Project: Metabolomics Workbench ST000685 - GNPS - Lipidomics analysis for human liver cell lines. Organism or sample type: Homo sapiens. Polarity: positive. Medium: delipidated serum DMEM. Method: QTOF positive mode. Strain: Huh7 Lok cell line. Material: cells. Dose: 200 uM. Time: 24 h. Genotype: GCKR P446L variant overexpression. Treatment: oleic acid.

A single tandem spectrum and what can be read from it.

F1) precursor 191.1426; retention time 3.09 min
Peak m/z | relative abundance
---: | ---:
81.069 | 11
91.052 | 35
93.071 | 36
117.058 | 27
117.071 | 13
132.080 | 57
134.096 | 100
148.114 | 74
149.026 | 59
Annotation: Ion formula C13H19O+; adduct and structure open. Possibly formed in the source. Some main peaks are unassigned, so the spectrum may be mixed.
